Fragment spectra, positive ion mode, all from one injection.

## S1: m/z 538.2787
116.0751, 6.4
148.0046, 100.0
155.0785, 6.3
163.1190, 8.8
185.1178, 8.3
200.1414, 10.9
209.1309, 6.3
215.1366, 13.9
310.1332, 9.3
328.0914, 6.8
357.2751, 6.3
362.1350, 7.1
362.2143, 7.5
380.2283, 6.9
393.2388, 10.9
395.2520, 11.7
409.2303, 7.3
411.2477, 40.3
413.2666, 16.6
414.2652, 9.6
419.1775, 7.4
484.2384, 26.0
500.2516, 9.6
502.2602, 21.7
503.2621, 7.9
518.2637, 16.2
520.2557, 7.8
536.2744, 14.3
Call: Ion formula C26H45NNaO7S+; adduct and structure open. This scan alone may not settle the call. Elutes at 483 s.

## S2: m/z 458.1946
130.0647, 4.5 C9H8N+
137.1318, 4.6 C10H17+
157.0977, 4.6 C7H13N2O2+
170.0659, 5.6 C4H12NO6+
178.9718, 4.8
183.1492, 16.0 C10H19N2O+
188.0619, 4.5
195.1358, 4.4
197.1213, 4.4
199.0760, 4.7
199.1226, 5.3 C13H15N2+
202.0551, 19.7 C11H10N2S+•
204.0563, 4.6
207.1140, 9.8
211.0419, 4.4 C10H11O3S+
229.0566, 5.8
229.1134, 4.4
229.1549, 100.0 C11H21N2O3+
230.1578, 13.4
232.1669, 4.4
251.1044, 5.1
267.2360, 6.0
269.1362, 4.9
281.1212, 4.4
399.2148, 5.6
453.2587, 4.4
Call: Tentative composition C20H32N3O7S+. Elutes at 488 s.

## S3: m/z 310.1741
96.0845, 5.2
121.0668, 4.5
136.0664, 6.1
137.0794, 4.6
137.1080, 8.5
140.0402, 4.6
141.0933, 4.5
149.1080, 5.2
152.0675, 5.6
153.0975, 5.4
164.0765, 4.6
165.1017, 30.6 C9H13N2O+
166.1044, 4.5
192.0750, 19.1 C9H10N3O2+
193.0972, 70.8 C10H13N2O2+
194.1064, 7.8
195.1786, 5.1
198.0735, 5.3
210.1270, 8.9
211.1119, 14.9
219.1498, 5.1 C13H19N2O+ (C2H5NO3 lost)
222.1138, 4.8
237.1503, 4.5
264.1691, 100.0 C14H22N3O2+ (CH2O2 lost)
265.1724, 30.0
266.1897, 4.5
268.3018, 4.8
310.1759, 28.4 C15H24N3O4+ (precursor)
Call: Likely formula C15H23N3O4 ([M+H]+, ion C15H24N3O4+). Class: Carboxylic acids and derivatives. This scan alone may not settle the call. Elutes at 505 s.

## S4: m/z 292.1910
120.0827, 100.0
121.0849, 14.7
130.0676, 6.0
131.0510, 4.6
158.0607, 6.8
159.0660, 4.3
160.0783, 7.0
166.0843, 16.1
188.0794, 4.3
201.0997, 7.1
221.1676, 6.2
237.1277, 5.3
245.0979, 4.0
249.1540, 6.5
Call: Ion formula C17H26NO3+; adduct and structure open. This scan alone may not settle the call. Some main peaks are unassigned, so the spectrum may be mixed. Elutes at 511 s.

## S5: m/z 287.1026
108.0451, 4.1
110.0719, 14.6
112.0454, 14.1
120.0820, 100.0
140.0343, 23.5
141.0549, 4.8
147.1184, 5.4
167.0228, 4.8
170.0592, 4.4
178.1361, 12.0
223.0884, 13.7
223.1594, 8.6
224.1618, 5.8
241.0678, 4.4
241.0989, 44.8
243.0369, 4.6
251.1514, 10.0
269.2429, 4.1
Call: Ion formula C15H15N2O4+; adduct and structure open. This scan alone may not settle the call. Elutes at 511 s.

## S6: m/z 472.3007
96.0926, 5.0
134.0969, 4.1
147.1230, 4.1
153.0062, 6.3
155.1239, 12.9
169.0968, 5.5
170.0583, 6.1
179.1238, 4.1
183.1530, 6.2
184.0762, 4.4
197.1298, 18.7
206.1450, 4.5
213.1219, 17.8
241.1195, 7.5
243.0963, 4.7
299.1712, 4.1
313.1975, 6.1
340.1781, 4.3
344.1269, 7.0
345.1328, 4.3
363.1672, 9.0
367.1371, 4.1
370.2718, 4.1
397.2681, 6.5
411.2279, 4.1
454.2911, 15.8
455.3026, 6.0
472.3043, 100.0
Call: Tentative composition C26H43NNaO5+. This ion alone may not settle the call. Elutes at 513 s.

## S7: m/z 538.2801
148.0049, 100.0 C4H6NO3S+
150.0035, 8.0 C3H4NO6+
187.1481, 7.5 C14H19+
215.1386, 6.8 C13H20NaO+
227.0827, 6.7
231.1135, 9.3
266.1553, 6.7
277.1079, 6.7
282.2721, 17.3
283.2864, 12.3
299.3065, 12.3
337.2579, 10.7 C17H37O6+
359.2421, 6.8 C19H35O6+
393.2246, 11.5
395.2575, 17.1 C21H40NaO3S+
396.2528, 8.6
411.2488, 55.0
412.2546, 15.2
413.2609, 8.9
414.2676, 6.7 C22H40NO4S+
484.2519, 35.2
485.2545, 9.2
500.2406, 12.0
502.2567, 20.8
504.2945, 7.4 C26H43NNaO7+ (H2S lost)
518.2547, 12.6
521.2668, 7.1
536.2626, 14.1
Call: Tentatively Taurocholic acid, CC(CCC(=O)NCCS(=O)(=O)O)C1CCC2C3C(O)CC4CC(O)CCC4(C)C3CC(O)C12C or a related isomer (C26H45NO7S, [M+Na]+). Class: Steroids and steroid derivatives. Elutes at 524 s.
Chance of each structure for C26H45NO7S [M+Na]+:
- 0.05 CC(CCC(=O)NCCS(=O)(=O)O)C1CCC2C3CC(O)C4CC(O)CCC4(C)C3CC(O)C12C
- 0.05 CC(CCC(=O)NCCS(=O)(=O)O)C1CCC2C3(O)CCC4CC(O)CCC4(C)C3CC(O)C12C
- 0.04 Taurocholic acid, CC(CCC(=O)NCCS(=O)(=O)O)C1CCC2C3C(O)CC4CC(O)CCC4(C)C3CC(O)C12C
- 0.04 CC(CCC(=O)NCCS(=O)(=O)O)C1CCC2C3C(O)CC4CC(O)CCC4(C)C3(O)CCC12C
- 0.82 not listed

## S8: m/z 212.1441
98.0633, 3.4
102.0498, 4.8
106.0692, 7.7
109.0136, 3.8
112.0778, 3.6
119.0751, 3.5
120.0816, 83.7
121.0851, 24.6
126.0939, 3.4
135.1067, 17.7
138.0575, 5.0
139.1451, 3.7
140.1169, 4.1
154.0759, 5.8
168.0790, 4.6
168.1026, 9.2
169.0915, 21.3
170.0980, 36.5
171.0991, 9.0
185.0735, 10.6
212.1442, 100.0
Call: Ion formula C15H18N+; adduct and structure open. This scan alone may not settle the call. Elutes at 529 s.

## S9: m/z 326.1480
151.0936, 9.0
167.0626, 13.1
169.1335, 7.2
179.0806, 6.2 C9H11N2O2+
181.0647, 4.4 C13H9O+
185.0713, 100.0 C11H9N2O+
186.0757, 10.8
194.0715, 4.7 C12H8N3+
213.0659, 42.8 C12H9N2O2+
214.0345, 4.8
214.0672, 9.5
244.1279, 6.3
280.1470, 34.5
281.1486, 9.8
Call: Likely formula C18H19N3O3 ([M+H]+, ion C18H20N3O3+). This scan alone may not settle the call. Elutes at 534 s.
Chance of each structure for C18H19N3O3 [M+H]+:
- 0.09 CCC(C)C(NC(=O)c1cc2c(cn1)[nH]c1ccccc12)C(=O)O
- 0.08 CCC(C)C(NC(=O)c1nccc2c1[nH]c1ccccc12)C(=O)O (in silico)
- 0.04 CC(C)CC(NC(=O)c1cc2c(cn1)[nH]c1ccccc12)C(=O)O
- 0.79 not listed

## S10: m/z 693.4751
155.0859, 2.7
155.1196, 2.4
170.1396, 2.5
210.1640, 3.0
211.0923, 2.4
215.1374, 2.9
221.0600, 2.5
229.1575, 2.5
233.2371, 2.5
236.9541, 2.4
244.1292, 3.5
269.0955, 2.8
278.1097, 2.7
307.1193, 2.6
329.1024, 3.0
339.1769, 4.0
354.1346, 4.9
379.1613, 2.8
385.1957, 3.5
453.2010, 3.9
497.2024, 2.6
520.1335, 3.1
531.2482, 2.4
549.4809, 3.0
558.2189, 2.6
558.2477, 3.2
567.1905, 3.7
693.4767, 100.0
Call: Tentative composition C34H70NaO12+. This ion alone may not settle the call. Elutes at 541 s.

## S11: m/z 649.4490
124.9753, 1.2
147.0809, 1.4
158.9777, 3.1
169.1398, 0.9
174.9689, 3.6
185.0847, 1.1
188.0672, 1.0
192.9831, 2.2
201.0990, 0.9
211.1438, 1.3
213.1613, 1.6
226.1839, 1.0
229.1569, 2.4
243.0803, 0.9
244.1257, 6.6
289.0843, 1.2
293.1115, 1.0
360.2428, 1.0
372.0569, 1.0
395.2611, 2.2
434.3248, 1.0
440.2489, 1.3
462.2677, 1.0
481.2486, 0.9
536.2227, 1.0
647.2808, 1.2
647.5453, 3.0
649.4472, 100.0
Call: Ion formula C32H66NaO11+; adduct and structure open. This ion alone may not settle the call. Elutes at 544 s.

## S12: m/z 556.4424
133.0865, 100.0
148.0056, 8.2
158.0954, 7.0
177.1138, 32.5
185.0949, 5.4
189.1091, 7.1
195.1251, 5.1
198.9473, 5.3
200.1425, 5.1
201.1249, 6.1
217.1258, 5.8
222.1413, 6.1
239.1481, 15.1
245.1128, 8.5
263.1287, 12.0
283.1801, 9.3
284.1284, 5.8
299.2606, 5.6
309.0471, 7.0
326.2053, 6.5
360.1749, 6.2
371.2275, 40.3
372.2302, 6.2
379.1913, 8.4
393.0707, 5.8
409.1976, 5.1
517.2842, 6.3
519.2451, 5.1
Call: Tentative composition C28H62NO9+. Elutes at 546 s.

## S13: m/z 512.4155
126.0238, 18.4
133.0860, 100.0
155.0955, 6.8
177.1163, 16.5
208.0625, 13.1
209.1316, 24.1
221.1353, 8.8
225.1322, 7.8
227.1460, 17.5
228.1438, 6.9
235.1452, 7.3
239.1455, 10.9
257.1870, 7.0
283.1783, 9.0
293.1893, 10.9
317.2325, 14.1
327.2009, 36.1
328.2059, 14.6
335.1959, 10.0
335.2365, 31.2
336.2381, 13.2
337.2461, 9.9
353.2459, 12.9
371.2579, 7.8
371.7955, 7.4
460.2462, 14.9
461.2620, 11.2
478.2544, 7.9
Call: Likely formula C26H54O8 ([M+NH4]+, ion C26H58NO8+). Elutes at 547 s.

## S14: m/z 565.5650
281.2951, 15.6 C18H37N2+
282.2784, 100.0 C18H36NO+
283.2819, 24.8
299.3027, 23.6
300.3043, 4.2
309.3247, 8.1 C20H41N2+
310.3111, 73.4 C20H40NO+
311.3139, 24.0
327.3388, 17.7
562.3970, 4.6
Call: Likely N-[2-(hexadecanoylamino)ethyl]octadecanamide, CCCCCCCCCCCCCCCCCC(=O)NCCNC(=O)CCCCCCCCCCCCCCC or a close isomer (C36H72N2O2, [M+H]+). Class: Fatty Acyls. This scan alone may not settle the call. Elutes at 558 s.
Chance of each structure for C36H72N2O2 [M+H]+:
- 0.74 N-[2-(hexadecanoylamino)ethyl]octadecanamide, CCCCCCCCCCCCCCCCCC(=O)NCCNC(=O)CCCCCCCCCCCCCCC
- 0.26 not listed

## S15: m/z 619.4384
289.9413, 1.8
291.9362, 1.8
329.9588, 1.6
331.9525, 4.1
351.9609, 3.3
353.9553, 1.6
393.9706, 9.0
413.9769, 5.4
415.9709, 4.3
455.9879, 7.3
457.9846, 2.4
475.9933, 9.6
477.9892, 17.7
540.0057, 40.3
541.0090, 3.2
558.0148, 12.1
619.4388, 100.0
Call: Tentative composition C31H64NaO10+. This ion alone may not settle the call. Elutes at 565 s.

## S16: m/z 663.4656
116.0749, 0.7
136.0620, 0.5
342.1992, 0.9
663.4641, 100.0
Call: Tentative composition C33H68NaO11+. This ion alone may not settle the call. Elutes at 565 s.

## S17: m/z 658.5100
133.0883, 100.0
134.0915, 14.7
147.1091, 5.6
148.0042, 7.2
162.9070, 5.3
167.0537, 8.0 C5H11O6+
175.0889, 8.0
177.1117, 41.4 C8H17O4+
179.0096, 5.5
217.1308, 14.5
221.0749, 5.3
221.1384, 16.9 C10H21O5+
229.1533, 21.9
245.1171, 6.0 C15H17O3+
282.2756, 7.0
283.1782, 6.0
301.0701, 5.4
306.2562, 5.7
309.1928, 7.7
311.1311, 5.4 C12H23O9+
327.2007, 5.9 C14H31O8+
331.1102, 6.1
342.2228, 6.0
371.2309, 9.3
386.1461, 5.5
441.2876, 5.9
459.2762, 45.0 C20H43O11+
658.5007, 12.4 C33H72NO11+ (precursor)
Call: Tentative composition C33H72NO11+. Elutes at 566 s.

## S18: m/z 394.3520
107.0710, 7.6
133.0880, 40.6
134.0916, 9.7
146.0630, 5.3
151.0995, 22.8
189.1607, 4.7
195.1229, 100.0 C8H19O5+
196.1218, 12.7
210.1093, 4.6
221.1321, 5.1
224.1069, 6.1
250.1156, 4.8
266.0963, 5.6
270.3321, 5.1
291.1651, 5.0
302.1000, 4.8
333.1712, 4.7
336.2224, 8.9
347.1910, 5.5
350.2120, 8.5
355.1609, 5.4
378.2934, 4.6
Call: Tentative composition C21H48NO5+. This scan alone may not settle the call. Elutes at 573 s.
Chance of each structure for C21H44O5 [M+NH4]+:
- 0.26 2-[2-[2-(2-tridecoxyethoxy)ethoxy]ethoxy]ethanol, CCCCCCCCCCCCCOCCOCCOCCOCCO
- 0.74 not listed

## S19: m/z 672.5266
112.0496, 6.1
133.0876, 100.0
140.9675, 9.4
142.9861, 12.8
143.9892, 6.4
158.0728, 5.8
158.9787, 12.4
174.9802, 7.5
175.9725, 8.7
176.9918, 11.8
177.1125, 28.3 C8H17O4+
183.1367, 5.8 C11H19O2+
197.9938, 8.5
199.0910, 7.6
227.1042, 8.7
229.1539, 11.0
239.1502, 11.6 C13H21NO3+•
244.1280, 6.8
283.1821, 12.1
332.1466, 9.4
395.2600, 24.1
396.2596, 7.8
411.2561, 8.0
459.2833, 24.5
460.2816, 8.2
510.1945, 6.8
560.2562, 13.8
672.5227, 8.0 C34H74NO11+ (precursor)
Call: Tentative composition C34H74NO11+. This scan alone may not settle the call. Elutes at 586 s.

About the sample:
Sample origin: Cutibacterium acnes
Acquired on: maXis
Preparation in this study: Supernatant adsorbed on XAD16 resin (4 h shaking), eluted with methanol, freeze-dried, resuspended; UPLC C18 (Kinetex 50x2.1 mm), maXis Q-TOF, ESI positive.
Setting: anaerobic culture
Material: culture supernatant XAD16 extract
Treatment: monoculture
Method: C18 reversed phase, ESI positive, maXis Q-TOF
Strain: KPA171202
Medium: BHI liquid medium
Dataset: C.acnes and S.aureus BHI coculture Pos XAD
